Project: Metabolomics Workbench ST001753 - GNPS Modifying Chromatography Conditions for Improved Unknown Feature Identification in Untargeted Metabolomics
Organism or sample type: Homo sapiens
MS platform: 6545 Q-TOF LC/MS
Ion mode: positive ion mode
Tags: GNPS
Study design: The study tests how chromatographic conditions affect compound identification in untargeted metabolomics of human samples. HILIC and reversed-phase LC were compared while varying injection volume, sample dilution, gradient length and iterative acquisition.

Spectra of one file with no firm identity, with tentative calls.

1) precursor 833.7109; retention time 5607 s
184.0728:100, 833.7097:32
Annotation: Ion C47H98N2O7P+, likely [M+H]+ of C47H97N2O7P; structure open. This scan alone may not settle the call. Confidence 0.78.
Peaks:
- m/z 184.0728 C5H15NO4P+
- m/z 833.7097 C47H98N2O7P+ (precursor)

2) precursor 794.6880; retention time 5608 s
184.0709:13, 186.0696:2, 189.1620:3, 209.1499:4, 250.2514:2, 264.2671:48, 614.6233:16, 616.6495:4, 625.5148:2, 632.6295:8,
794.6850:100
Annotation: Ion C48H92NO7+, likely [M+H-H2O]+ of C48H93NO8; structure open. Confidence 0.79.
Peaks:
- m/z 250.2514 C17H32N+
- m/z 264.2671 C18H34N+
- m/z 614.6233 C42H80NO+
- m/z 794.6850 C48H92NO7+ (precursor)

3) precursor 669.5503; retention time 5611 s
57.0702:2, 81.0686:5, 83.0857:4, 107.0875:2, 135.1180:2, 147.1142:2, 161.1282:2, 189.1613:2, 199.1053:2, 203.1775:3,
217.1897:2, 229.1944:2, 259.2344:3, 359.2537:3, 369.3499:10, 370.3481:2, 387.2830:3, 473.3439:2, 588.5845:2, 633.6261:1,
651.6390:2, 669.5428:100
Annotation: Fragments with one fitting formula: 161.1282 C7H17N2O2+, 83.0857 C6H11+, 57.0702 C4H9+.

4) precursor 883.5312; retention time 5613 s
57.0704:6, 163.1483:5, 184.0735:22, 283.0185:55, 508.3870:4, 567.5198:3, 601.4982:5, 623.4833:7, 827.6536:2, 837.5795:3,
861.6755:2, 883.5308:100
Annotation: Fragments with one fitting formula: 163.1483 C12H19+, 57.0704 C4H9+.

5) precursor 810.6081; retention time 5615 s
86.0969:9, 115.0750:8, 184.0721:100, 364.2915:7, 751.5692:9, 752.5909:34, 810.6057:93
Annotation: Fragments with one fitting formula: 115.0750 C6H11O2+, 86.0969 C5H12N+.

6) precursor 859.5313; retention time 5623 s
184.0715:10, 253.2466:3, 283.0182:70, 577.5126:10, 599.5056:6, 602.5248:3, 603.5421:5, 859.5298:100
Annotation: Ion C43H81NaO13P+, likely [M+Na]+ of C43H81O13P; structure open. Class: Glycerophospholipids. Confidence 0.87.
Peaks:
- m/z 283.0182 C6H13NaO9P+
- m/z 859.5298 C43H81NaO13P+ (precursor)

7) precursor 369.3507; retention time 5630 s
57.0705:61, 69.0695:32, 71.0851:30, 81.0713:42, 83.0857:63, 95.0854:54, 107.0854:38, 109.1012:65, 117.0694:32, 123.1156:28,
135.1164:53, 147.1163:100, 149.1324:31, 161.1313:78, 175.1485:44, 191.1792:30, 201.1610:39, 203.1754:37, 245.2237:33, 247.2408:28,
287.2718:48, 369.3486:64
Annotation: [M+H-2H2O]+ of C27H48O2; a weak lead is 5-beta-cholestan-3-beta,6-beta-diol, CC(C)CCCC(C)C1CCC2C3CC(O)C4CC(O)CCC4(C)C3CCC12C or something close to it. Class: Steroids and steroid derivatives. Confidence 0.64.
Peaks:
- m/z 57.0705 C4H9+
- m/z 69.0695 C5H9+
- m/z 71.0851 C5H11+
- m/z 83.0857 C6H11+
- m/z 95.0854 C7H11+
- m/z 107.0854 C8H11+
- m/z 109.1012 C8H13+
- m/z 117.0694 C9H9+
- m/z 123.1156 C9H15+
- m/z 135.1164 C10H15+
- m/z 147.1163 C11H15+
- m/z 149.1324 C11H17+
- m/z 161.1313 C12H17+
- m/z 175.1485 C13H19+
- m/z 191.1792 C14H23+
- m/z 247.2408 C18H31+
- m/z 287.2718 C21H35+ loss of C6H10
- m/z 369.3486 C27H45+ (precursor)

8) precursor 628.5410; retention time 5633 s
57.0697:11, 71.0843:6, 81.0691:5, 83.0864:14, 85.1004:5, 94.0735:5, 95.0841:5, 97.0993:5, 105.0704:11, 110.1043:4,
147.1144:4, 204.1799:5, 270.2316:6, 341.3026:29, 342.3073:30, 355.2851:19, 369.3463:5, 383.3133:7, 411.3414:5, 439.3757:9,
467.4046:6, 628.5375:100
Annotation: Fragments with one fitting formula: 85.1004 C6H13+, 81.0691 C6H9+, 57.0697 C4H9+.
